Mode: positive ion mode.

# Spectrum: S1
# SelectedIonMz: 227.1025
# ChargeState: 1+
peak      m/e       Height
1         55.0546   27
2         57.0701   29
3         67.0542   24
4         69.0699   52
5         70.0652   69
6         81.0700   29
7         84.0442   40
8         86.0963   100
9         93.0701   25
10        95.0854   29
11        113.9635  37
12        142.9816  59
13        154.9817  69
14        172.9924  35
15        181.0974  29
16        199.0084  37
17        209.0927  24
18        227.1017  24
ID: Best ion formula, uncertain: C10H15N2O4+. (p = 0.69). It comes off at 0.9 min.
Peaks:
  55.0546 C4H7+
  57.0701 C4H9+
  67.0542 C5H7+
  69.0699 C5H9+
  70.0652 C4H8N+
  81.0700 C6H9+
  84.0442 C4H6NO+
  86.0963 C5H12N+
  93.0701 C7H9+
  95.0854 C7H11+
  181.0974 C9H13N2O2+ loss of CH2O2
  209.0927 C10H13N2O3+ loss of H2O
  227.1017 precursor

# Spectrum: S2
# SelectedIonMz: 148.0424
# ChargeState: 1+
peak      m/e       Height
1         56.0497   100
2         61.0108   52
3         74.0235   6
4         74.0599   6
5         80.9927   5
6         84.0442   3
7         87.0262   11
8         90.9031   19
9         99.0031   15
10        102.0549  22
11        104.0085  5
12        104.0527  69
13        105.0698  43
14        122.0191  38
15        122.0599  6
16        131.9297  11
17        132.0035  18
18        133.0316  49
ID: Best ion formula, uncertain: C5H10NO2S+. (p = 0.82). It comes off at 0.9 min.
Peaks:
  56.0497 C3H6N+ loss of C2H4O2S
  61.0108 C2H5S+ loss of C3H5NO2
  74.0235 C2H4NO2+ loss of C3H6S
  74.0599 C3H8NO+ loss of C2H2OS
  87.0262 C4H7S+ loss of CH3NO2
  102.0549 C4H8NO2+ loss of CH2S
  104.0527 C4H10NS+ loss of CO2

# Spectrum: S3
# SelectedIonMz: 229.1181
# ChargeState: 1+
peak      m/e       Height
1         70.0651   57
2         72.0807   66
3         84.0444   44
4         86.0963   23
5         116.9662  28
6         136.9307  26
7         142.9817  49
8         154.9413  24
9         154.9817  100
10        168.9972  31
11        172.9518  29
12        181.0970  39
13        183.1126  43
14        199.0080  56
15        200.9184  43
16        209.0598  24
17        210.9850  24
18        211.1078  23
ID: Composition C10H17N2O4+; not identified further. Another ion of the same compound would help confirm this. It comes off at 1.3 min.

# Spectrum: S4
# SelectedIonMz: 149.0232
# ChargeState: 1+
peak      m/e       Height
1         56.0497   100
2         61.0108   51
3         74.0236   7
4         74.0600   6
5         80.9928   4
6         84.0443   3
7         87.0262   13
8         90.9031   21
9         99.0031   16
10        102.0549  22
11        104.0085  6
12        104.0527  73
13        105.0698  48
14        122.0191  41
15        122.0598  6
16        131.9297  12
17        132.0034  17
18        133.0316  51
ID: Best ion formula, uncertain: C8H5O3+. Possibly formed in the source. Much of the strong signal is not assigned to this ion. It comes off at 1.3 min.

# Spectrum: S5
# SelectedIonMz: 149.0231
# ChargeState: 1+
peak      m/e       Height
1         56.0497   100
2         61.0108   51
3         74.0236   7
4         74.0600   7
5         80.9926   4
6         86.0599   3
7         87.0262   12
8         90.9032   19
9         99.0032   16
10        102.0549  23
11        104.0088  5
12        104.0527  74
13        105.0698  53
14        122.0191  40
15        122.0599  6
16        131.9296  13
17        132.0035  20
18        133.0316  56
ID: Best ion formula, uncertain: C8H5O3+. Possibly formed in the source. Much of the strong signal is not assigned to this ion. It comes off at 1.7 min.

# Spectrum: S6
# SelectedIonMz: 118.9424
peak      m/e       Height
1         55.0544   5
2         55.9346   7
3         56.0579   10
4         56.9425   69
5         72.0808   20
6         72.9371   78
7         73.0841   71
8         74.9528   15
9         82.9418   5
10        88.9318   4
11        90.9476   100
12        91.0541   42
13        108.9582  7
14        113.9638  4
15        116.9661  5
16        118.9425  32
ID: Reads as inorganic or metal-containing ion. (p = 0.80). It comes off at 1.8 min.

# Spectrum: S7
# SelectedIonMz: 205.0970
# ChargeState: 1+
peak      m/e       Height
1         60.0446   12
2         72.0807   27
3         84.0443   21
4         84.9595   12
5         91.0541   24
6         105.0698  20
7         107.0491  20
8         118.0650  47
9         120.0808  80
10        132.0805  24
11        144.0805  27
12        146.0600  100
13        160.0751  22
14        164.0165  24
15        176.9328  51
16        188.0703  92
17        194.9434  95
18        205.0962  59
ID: [M+H]+ of C11H12N2O2, probably Tryptophan, NC(Cc1c[nH]c2ccccc12)C(=O)O. Likely class: Indoles and derivatives. This scan alone may not settle the call. (p = 0.87). It comes off at 2.0 min.
Chance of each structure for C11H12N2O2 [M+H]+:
  Tryptophan, NC(Cc1c[nH]c2ccccc12)C(=O)O: 0.87
  not listed: 0.13
Peaks:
  60.0446 C2H6NO+
  84.0443 C4H6NO+
  91.0541 C7H7+
  105.0698 C8H9+
  107.0491 C7H7O+ loss of C4H6N2O
  118.0650 C8H8N+ (*c1c[nH]c2ccccc12)
  120.0808 C8H10N+ loss of C3H3NO2
  132.0805 C9H10N+ (*Cc1c[nH]c2ccccc12)
  144.0805 C10H10N+ loss of CH3NO2
  146.0600 C9H8NO+ loss of C2H5NO
  160.0751 C10H10NO+ loss of CH3NO
  188.0703 C11H10NO2+ loss of NH3
  205.0962 precursor

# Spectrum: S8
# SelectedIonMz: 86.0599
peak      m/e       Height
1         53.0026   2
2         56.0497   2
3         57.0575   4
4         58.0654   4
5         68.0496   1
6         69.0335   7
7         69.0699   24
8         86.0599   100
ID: C4H8NO+; most likely C4H7NO as [M+H]+. No structure assigned. It comes off at 2.3 min.

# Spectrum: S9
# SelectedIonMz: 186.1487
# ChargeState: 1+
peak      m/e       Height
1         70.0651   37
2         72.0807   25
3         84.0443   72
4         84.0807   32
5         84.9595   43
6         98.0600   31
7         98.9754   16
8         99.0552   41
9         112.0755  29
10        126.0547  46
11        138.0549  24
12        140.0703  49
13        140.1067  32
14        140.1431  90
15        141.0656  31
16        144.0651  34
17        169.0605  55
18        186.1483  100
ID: C10H20NO2+; most likely C10H19NO2 as [M+H]+. No structure assigned. (p = 0.75). It comes off at 2.3 min.
Chance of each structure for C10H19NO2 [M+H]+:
  3-methyl-2-(pent-4-enylamino)butanoic acid, C=CCCCNC(C(=O)O)C(C)C: 0.06
  2-(cyclopentylamino)-3-methylbutanoic acid, CC(C)C(NC1CCCC1)C(=O)O: 0.05
  3-methyl-2-(3-methylbut-2-enylamino)butanoic acid, CC(C)=CCNC(C(=O)O)C(C)C: 0.04
  not listed: 0.85
Peaks:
  70.0651 C4H8N+
  72.0807 C4H10N+
  84.0443 C4H6NO+
  84.0807 C5H10N+
  98.0600 C5H8NO+ loss of C5H12O
  112.0755 C6H10NO+ loss of C4H10O
  140.1067 C8H14NO+ loss of C2H6O
  140.1431 C9H18N+ loss of CH2O2
  186.1483 precursor

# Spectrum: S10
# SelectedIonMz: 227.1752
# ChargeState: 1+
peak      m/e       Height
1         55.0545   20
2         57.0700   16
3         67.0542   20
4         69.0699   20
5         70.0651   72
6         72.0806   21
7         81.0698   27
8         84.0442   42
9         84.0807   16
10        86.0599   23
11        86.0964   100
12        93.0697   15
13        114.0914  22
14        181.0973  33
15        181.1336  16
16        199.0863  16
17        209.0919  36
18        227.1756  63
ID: Best ion formula, uncertain: C12H23N2O2+. (p = 0.79). It comes off at 2.3 min.
Chance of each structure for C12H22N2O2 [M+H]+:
  Cyclo-(Leu-Ile), CCC(C)C1N=C(O)C(CC(C)C)N=C1O: 0.10
  not listed: 0.90
Peaks:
  55.0545 C4H7+
  57.0700 C4H9+
  67.0542 C5H7+
  69.0699 C5H9+
  70.0651 C4H8N+
  72.0806 C4H10N+
  81.0698 C6H9+
  84.0442 C4H6NO+
  84.0807 C5H10N+
  86.0599 C4H8NO+
  86.0964 C5H12N+
  93.0697 C7H9+
  114.0914 C6H12NO+
  181.1336 C10H17N2O+ loss of C2H6O
  227.1756 precursor

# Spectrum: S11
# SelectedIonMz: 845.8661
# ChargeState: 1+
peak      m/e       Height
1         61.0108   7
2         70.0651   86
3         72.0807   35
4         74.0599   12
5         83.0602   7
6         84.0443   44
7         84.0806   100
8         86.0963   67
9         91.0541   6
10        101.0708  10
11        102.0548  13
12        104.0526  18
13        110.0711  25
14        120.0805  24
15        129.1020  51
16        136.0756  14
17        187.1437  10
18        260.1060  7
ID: By mass alone: 136.0756 C8H10NO+, 129.1020 C6H13N2O+, 120.0805 C8H10N+, 110.0711 C5H8N3+, 102.0548 C4H8NO2+, 101.0708 C4H9N2O+, 91.0541 C7H7+, 86.0963 C5H12N+, 84.0806 C5H10N+, 84.0443 C4H6NO+, 83.0602 C4H7N2+, 74.0599 C3H8NO+, 72.0807 C4H10N+, 70.0651 C4H8N+. No confident formula. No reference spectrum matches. It comes off at 2.5 min.

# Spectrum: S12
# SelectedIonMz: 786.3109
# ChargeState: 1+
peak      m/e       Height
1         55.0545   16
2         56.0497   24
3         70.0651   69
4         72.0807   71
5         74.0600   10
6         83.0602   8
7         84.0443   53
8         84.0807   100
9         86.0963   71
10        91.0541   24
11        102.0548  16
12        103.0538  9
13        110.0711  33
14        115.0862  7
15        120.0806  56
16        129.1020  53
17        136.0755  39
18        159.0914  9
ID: By mass alone: 159.0914 C10H11N2+, 136.0755 C8H10NO+, 129.1020 C6H13N2O+, 120.0806 C8H10N+, 115.0862 C5H11N2O+, 110.0711 C5H8N3+, 103.0538 C8H7+, 102.0548 C4H8NO2+, 91.0541 C7H7+, 86.0963 C5H12N+, 84.0807 C5H10N+, 84.0443 C4H6NO+, 83.0602 C4H7N2+, 74.0600 C3H8NO+, 72.0807 C4H10N+, 70.0651 C4H8N+, 56.0497 C3H6N+, 55.0545 C4H7+. No confident formula. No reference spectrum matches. It comes off at 2.5 min.

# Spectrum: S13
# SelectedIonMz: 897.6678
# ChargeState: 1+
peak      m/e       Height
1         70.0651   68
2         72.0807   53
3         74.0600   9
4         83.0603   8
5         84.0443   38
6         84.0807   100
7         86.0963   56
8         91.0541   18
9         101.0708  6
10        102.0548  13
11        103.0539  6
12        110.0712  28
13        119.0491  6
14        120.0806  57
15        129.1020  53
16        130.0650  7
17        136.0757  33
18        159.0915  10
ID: By mass alone: 159.0915 C10H11N2+, 136.0757 C8H10NO+, 130.0650 C9H8N+, 129.1020 C6H13N2O+, 120.0806 C8H10N+, 110.0712 C5H8N3+, 103.0539 C8H7+, 102.0548 C4H8NO2+, 101.0708 C4H9N2O+, 91.0541 C7H7+, 86.0963 C5H12N+, 84.0807 C5H10N+, 84.0443 C4H6NO+, 83.0603 C4H7N2+, 74.0600 C3H8NO+, 72.0807 C4H10N+, 70.0651 C4H8N+. No confident formula. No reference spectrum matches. It comes off at 2.5 min.

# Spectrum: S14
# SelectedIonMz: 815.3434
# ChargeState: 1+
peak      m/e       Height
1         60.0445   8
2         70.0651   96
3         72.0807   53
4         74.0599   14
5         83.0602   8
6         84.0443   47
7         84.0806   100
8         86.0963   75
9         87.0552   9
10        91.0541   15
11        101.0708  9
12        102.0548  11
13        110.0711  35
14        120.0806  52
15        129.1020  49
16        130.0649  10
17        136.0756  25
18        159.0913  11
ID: By mass alone: 159.0913 C10H11N2+, 136.0756 C8H10NO+, 130.0649 C9H8N+, 129.1020 C6H13N2O+, 120.0806 C8H10N+, 110.0711 C5H8N3+, 102.0548 C4H8NO2+, 101.0708 C4H9N2O+, 91.0541 C7H7+, 87.0552 C3H7N2O+, 86.0963 C5H12N+, 84.0806 C5H10N+, 84.0443 C4H6NO+, 83.0602 C4H7N2+, 74.0599 C3H8NO+, 72.0807 C4H10N+, 70.0651 C4H8N+, 60.0445 C2H6NO+. No confident formula. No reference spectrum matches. It comes off at 2.5 min.

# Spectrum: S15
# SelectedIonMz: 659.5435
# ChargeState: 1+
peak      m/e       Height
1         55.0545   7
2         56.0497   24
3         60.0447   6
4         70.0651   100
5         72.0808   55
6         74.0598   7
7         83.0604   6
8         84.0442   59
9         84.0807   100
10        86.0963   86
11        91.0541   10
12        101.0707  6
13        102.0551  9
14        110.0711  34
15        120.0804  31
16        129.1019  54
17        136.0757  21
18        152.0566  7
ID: By mass alone: 136.0757 C8H10NO+, 129.1019 C6H13N2O+, 120.0804 C8H10N+, 110.0711 C5H8N3+, 102.0551 C4H8NO2+, 101.0707 C4H9N2O+, 91.0541 C7H7+, 86.0963 C5H12N+, 84.0807 C5H10N+, 84.0442 C4H6NO+, 83.0604 C4H7N2+, 74.0598 C3H8NO+, 72.0808 C4H10N+, 70.0651 C4H8N+, 60.0447 C2H6NO+, 56.0497 C3H6N+, 55.0545 C4H7+. No confident formula. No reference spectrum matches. It comes off at 2.5 min.

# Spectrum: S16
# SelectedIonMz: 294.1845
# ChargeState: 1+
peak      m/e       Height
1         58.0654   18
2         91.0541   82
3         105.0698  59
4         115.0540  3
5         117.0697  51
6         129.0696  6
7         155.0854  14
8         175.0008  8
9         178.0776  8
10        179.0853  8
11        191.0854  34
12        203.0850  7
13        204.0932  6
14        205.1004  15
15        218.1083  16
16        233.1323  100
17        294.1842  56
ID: [M+H]+ of C20H23NO, probably Amitriptylinoxide, C[N+](C)([O-])CCC=C1c2ccccc2CCc2ccccc21. Likely class: Dibenzocycloheptenes. (p = 0.81). It comes off at 2.6 min.
Chance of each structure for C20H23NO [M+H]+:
  Amitriptylinoxide, C[N+](C)([O-])CCC=C1c2ccccc2CCc2ccccc21: 0.81
  not listed: 0.19
Peaks:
  58.0654 C3H8N+ dimethyliminium
  91.0541 C7H7+ benzyl/tropylium
  105.0698 C8H9+
  117.0697 C9H9+
  129.0696 C10H9+
  155.0854 C12H11+
  179.0853 C14H11+
  191.0854 C15H11+
  205.1004 C16H13+ (*C=C1c2ccccc2CCc2ccccc21)
  218.1083 C17H14+•
  233.1323 C18H17+ (*CCC=C1c2ccccc2CCc2ccccc21)
  294.1842 precursor

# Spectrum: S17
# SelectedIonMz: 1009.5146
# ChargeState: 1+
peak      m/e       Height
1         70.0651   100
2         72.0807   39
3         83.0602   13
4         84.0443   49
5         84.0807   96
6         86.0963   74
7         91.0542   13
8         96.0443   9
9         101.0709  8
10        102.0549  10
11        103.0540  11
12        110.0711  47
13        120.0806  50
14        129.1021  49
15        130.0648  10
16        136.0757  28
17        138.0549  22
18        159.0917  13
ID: By mass alone: 159.0917 C10H11N2+, 138.0549 C7H8NO2+, 136.0757 C8H10NO+, 130.0648 C9H8N+, 129.1021 C6H13N2O+, 120.0806 C8H10N+, 110.0711 C5H8N3+, 103.0540 C8H7+, 102.0549 C4H8NO2+, 101.0709 C4H9N2O+, 96.0443 C5H6NO+, 91.0542 C7H7+, 86.0963 C5H12N+, 84.0807 C5H10N+, 84.0443 C4H6NO+, 83.0602 C4H7N2+, 72.0807 C4H10N+, 70.0651 C4H8N+. No confident formula. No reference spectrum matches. It comes off at 2.6 min.

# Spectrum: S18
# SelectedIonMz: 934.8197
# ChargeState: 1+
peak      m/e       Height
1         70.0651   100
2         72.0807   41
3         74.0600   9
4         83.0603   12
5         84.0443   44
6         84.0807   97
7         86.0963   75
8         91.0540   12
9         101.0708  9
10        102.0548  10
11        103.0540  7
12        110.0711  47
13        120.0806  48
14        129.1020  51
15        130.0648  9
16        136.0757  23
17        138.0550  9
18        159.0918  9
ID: By mass alone: 159.0918 C10H11N2+, 138.0550 C7H8NO2+, 136.0757 C8H10NO+, 130.0648 C9H8N+, 129.1020 C6H13N2O+, 120.0806 C8H10N+, 110.0711 C5H8N3+, 103.0540 C8H7+, 102.0548 C4H8NO2+, 101.0708 C4H9N2O+, 91.0540 C7H7+, 86.0963 C5H12N+, 84.0807 C5H10N+, 84.0443 C4H6NO+, 83.0603 C4H7N2+, 74.0600 C3H8NO+, 72.0807 C4H10N+, 70.0651 C4H8N+. No confident formula. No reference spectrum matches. It comes off at 2.6 min.

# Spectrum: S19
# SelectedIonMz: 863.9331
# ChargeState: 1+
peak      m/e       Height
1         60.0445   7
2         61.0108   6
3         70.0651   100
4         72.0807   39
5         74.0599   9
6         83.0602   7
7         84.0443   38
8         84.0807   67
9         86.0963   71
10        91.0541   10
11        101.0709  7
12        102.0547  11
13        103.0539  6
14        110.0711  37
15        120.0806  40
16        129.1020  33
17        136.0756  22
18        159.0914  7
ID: By mass alone: 159.0914 C10H11N2+, 136.0756 C8H10NO+, 129.1020 C6H13N2O+, 120.0806 C8H10N+, 110.0711 C5H8N3+, 103.0539 C8H7+, 102.0547 C4H8NO2+, 101.0709 C4H9N2O+, 91.0541 C7H7+, 86.0963 C5H12N+, 84.0807 C5H10N+, 84.0443 C4H6NO+, 83.0602 C4H7N2+, 74.0599 C3H8NO+, 72.0807 C4H10N+, 70.0651 C4H8N+, 60.0445 C2H6NO+. No confident formula. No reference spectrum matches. It comes off at 2.7 min.

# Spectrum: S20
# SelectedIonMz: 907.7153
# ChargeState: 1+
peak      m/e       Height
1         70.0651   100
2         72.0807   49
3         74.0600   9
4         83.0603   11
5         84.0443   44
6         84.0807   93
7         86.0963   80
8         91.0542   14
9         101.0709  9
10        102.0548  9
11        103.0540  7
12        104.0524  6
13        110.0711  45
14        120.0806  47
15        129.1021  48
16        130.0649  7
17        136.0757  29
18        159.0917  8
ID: By mass alone: 159.0917 C10H11N2+, 136.0757 C8H10NO+, 130.0649 C9H8N+, 129.1021 C6H13N2O+, 120.0806 C8H10N+, 110.0711 C5H8N3+, 103.0540 C8H7+, 102.0548 C4H8NO2+, 101.0709 C4H9N2O+, 91.0542 C7H7+, 86.0963 C5H12N+, 84.0807 C5H10N+, 84.0443 C4H6NO+, 83.0603 C4H7N2+, 74.0600 C3H8NO+, 72.0807 C4H10N+, 70.0651 C4H8N+. No confident formula. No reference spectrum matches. It comes off at 2.7 min.

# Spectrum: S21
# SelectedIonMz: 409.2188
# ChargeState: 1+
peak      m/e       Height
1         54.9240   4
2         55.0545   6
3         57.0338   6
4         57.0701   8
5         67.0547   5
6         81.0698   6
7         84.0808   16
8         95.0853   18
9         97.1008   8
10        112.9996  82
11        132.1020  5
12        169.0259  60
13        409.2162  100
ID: By mass alone: 132.1020 C6H14NO2+, 97.1008 C7H13+, 95.0853 C7H11+, 84.0808 C5H10N+, 81.0698 C6H9+, 67.0547 C5H7+, 57.0701 C4H9+, 57.0338 C3H5O+, 55.0545 C4H7+. No confident formula. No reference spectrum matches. It comes off at 2.8 min.

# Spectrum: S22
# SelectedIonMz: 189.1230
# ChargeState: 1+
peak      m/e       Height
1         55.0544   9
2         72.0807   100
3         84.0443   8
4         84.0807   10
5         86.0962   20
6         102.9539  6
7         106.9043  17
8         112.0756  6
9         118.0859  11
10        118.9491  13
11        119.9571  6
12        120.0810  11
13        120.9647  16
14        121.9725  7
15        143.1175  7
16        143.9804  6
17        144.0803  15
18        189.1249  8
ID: C8H17N2O3+; most likely C8H16N2O3 as [M+H]+. No structure assigned. Likely class: Carboxylic acids and derivatives. (p = 0.87). It comes off at 2.8 min.
Chance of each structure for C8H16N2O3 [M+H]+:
  Val-L-Ala, CC(NC(=O)C(N)C(C)C)C(=O)O: 0.20
  Ala-Val, CC(N)C(=O)NC(C(=O)O)C(C)C: 0.18
  not listed: 0.62
Peaks:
  55.0544 C4H7+
  72.0807 C4H10N+
  84.0443 C4H6NO+
  84.0807 C5H10N+
  86.0962 C5H12N+
  112.0756 C6H10NO+ loss of C2H7NO2
  118.0859 C5H12NO2+ loss of C3H5NO
  143.1175 C7H15N2O+ loss of CH2O2
  189.1249 precursor

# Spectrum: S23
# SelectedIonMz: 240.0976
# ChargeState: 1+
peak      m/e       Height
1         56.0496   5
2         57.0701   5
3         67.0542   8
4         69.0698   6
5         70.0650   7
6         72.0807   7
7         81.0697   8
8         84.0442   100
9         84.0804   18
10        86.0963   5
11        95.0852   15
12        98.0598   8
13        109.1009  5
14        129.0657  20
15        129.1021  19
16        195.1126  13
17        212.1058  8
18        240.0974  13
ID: Best ion formula, uncertain: C10H14N3O4+. (p = 0.53). It comes off at 2.8 min.
Chance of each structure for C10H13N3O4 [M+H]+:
  N-(2,6-dioxopiperidin-3-yl)-5-oxopyrrolidine-2-carboxamide, O=C1CCC(NC(=O)C2CCC(=O)N2)C(=O)N1: 0.17
  not listed: 0.83
Peaks:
  56.0496 C3H6N+
  57.0701 C4H9+
  67.0542 C5H7+
  69.0698 C5H9+
  70.0650 C4H8N+
  72.0807 C4H10N+
  81.0697 C6H9+
  84.0442 C4H6NO+
  84.0804 C5H10N+
  95.0852 C7H11+
  98.0598 C5H8NO+
  109.1009 C8H13+
  129.0657 C5H9N2O2+
  240.0974 precursor

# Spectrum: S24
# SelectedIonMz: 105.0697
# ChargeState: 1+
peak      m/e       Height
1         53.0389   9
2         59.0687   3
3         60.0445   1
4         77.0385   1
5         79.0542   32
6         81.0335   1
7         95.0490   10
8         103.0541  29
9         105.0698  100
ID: Composition C8H9+; not identified further. It comes off at 2.8 min.

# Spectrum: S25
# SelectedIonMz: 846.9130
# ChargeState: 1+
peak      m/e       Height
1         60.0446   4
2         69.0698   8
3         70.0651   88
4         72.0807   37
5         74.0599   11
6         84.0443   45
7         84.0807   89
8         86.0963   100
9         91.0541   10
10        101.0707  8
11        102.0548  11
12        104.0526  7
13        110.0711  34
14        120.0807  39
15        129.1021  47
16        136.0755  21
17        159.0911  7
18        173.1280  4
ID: By mass alone: 159.0911 C10H11N2+, 136.0755 C8H10NO+, 129.1021 C6H13N2O+, 120.0807 C8H10N+, 110.0711 C5H8N3+, 102.0548 C4H8NO2+, 101.0707 C4H9N2O+, 91.0541 C7H7+, 86.0963 C5H12N+, 84.0807 C5H10N+, 84.0443 C4H6NO+, 74.0599 C3H8NO+, 72.0807 C4H10N+, 70.0651 C4H8N+, 69.0698 C5H9+. No confident formula. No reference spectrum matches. It comes off at 2.8 min.

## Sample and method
Mass spectrometer: Q Exactive
Study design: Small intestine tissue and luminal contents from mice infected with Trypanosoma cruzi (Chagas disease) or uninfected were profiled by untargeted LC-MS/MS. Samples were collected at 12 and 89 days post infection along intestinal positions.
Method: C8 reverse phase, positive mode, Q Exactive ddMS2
Run type: blank
Dataset: Mice GIMap Small-Intestine Positive
Repository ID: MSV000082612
